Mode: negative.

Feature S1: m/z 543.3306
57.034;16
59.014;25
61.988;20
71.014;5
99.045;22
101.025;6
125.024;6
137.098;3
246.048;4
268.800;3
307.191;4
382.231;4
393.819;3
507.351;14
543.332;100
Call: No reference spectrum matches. Formula: undetermined. Small ions: 125.024 C6H5O3-, 101.025 C4H5O3-, 99.045 C5H7O2-, 71.014 C3H3O2-, 59.014 C2H3O2-, 57.034 C3H5O-. Energy setting: 27.5.

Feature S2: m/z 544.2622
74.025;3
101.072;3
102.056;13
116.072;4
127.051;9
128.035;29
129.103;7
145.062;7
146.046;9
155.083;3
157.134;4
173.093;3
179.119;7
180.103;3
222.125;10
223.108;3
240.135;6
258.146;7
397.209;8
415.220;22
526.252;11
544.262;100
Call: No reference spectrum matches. Tentative formulas, best first: C23H38N5O10- 0.25. Mass differences fit H2O to 526.252, C5H7NO3 to 415.220. Small ions: 173.093 C7H13N2O3-, 157.134 C8H17N2O-, 155.083 C7H11N2O2-, 146.046 C5H8NO4-, 145.062 C5H9N2O3-, 129.103 C6H13N2O-, 128.035 C5H6NO3-, 127.051 C5H7N2O2-, 116.072 C5H10NO2-, 102.056 C4H8NO2-, 101.072 C4H9N2O-, 74.025 C2H4NO2-. Energy setting: 27.5.

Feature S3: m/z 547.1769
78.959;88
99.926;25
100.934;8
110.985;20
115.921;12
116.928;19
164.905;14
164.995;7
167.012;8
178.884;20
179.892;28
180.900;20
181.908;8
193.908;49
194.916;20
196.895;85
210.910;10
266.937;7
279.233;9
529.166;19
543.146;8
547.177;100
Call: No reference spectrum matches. Formula: undetermined. Mass differences fit H2O to 529.166. Energy setting: 27.5.

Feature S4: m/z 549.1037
121.030;100 "C7H5O2-"
165.019;54 "C8H5O4-"
549.104;37 "C28H21O12- (precursor)"
Call: [M-H]- of C28H22O12; a weak lead is O=C(O)c1ccc(C(=O)OCCOC(=O)c2ccc(C(=O)OCCOC(=O)c3ccc(C(=O)O)cc3)cc2)cc1 or something close to it. Energy setting: 27.5.
Chance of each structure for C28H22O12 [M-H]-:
- 0.38 O=C(O)c1ccc(C(=O)OCCOC(=O)c2ccc(C(=O)OCCOC(=O)c3ccc(C(=O)O)cc3)cc2)cc1
- 0.62 not listed

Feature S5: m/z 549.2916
57.034;9 "C3H5O-"
59.014;18 "C2H3O2-"
61.988;100
71.014;7 "C3H3O2-"
75.009;4 "C2H3O3-"
89.024;4 "C3H5O3-"
99.045;6 "C5H7O2-"
101.024;7 "C4H5O3-"
111.081;5 "C7H11O-"
116.929;5
133.029;7 "C8H5O2-"
161.025;23 "C9H5O3-"
169.123;4 "C10H17O2-"
197.118;23 "C11H17O3-"
199.133;5
211.134;5 "C12H19O3-"
327.218;88 "C18H31O5-"
Call: Tentative composition C26H45O12-. Energy setting: 27.5.

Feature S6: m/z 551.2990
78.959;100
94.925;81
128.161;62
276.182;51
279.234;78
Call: Tentative composition C26H48O10P-. Much of the strong signal is not assigned to this ion. Energy setting: 27.5.

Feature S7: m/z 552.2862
78.959;8
277.217;100 "C18H29O2-"
502.294;41
Call: Tentatively the lipid LPC 18:3 (C26H48NO7P, [M+Cl]-). Energy setting: 27.5.

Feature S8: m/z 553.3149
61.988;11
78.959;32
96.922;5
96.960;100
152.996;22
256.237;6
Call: Tentative composition C26H50O10P-. Much of the strong signal is not assigned to this ion. Energy setting: 27.5.

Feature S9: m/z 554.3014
78.959;5
279.233;100 "C18H31O2-"
504.310;39
Call: Likely the lipid LPC 18:2 (C26H50NO7P, [M+Cl]-). Energy setting: 27.5.

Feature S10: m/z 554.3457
59.014;21 "C2H3O2-"
78.959;18 "O3P-"
224.069;8 "C7H15NO5P-"
255.233;100 "C16H31O2-"
480.309;65 "C23H47NO7P-"
Call: Likely the lipid LPC 16:0 (C24H50NO7P, [M+CH3COO]-). Energy setting: 27.5.

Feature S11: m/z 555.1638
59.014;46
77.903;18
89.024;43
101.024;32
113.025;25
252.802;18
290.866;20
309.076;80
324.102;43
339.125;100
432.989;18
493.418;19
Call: The ion is C26H32ClO11-. Energy setting: 27.5.

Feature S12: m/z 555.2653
57.034;36 "C3H5O-"
59.014;91 "C2H3O2-"
61.988;50
69.103;32
71.014;75 "C3H3O2-"
73.030;59 "C3H5O2-"
83.014;17 "C4H3O2-"
85.029;14 "C4H5O2-"
89.025;49 "C3H5O3-"
97.030;20 "C5H5O2-"
99.045;29 "C5H7O2-"
101.025;100 "C4H5O3-"
103.040;49 "C4H7O3-"
113.024;38 "C5H5O3-"
119.035;12 "C4H7O4-"
125.024;21 "C6H5O3-"
143.035;15 "C6H7O4-"
161.046;94 "C6H9O5-"
179.056;39 "C6H11O6-"
190.027;12 "C10H6O4-•"
249.149;16 "C15H21O3-"
263.077;11 "C10H15O8-"
Call: Tentative composition C24H43O14-. Energy setting: 27.5.

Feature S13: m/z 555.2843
59.013;4 "C2H3O2-"
61.988;4
71.014;6 "C3H3O2-"
78.959;10
78.986;6 "CH3O2S-"
79.957;11
80.965;54 "HO3S-"
85.004;7
94.981;10 "CH3O3S-"
96.960;13 "HO4S-"
98.956;11
148.991;6 "C4H5O4S-"
152.985;3
152.996;8
164.986;9 "C4H5O5S-"
206.996;4
225.007;20 "C6H9O7S-"
287.360;3
322.675;4
338.405;3
517.162;5
555.284;100 "C25H47O11S- (precursor)"
Call: Tentatively the lipid SQMG 16:0 (C25H48O11S, [M-H]-). Energy setting: 27.5.

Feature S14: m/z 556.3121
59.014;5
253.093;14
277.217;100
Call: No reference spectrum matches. Tentative formulas, best first: C28H46NO10- 0.79. Assuming C28H46NO10-: fragment formulas: 277.217 C18H29O2-, 253.093 C9H17O8-, 59.014 C2H3O2-. Energy setting: 27.5.

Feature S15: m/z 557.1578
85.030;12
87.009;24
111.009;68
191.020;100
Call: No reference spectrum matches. Formula: undetermined. Small ions: 111.009 C5H3O3-, 87.009 C3H3O3-, 85.030 C4H5O2-. Energy setting: 27.5.

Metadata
Organism listed for the study: Pinellia ternata
MS platform: Q Exactive
Project: Reference metabolome of Pinellia ternata, several tissues, redundant spectra removed
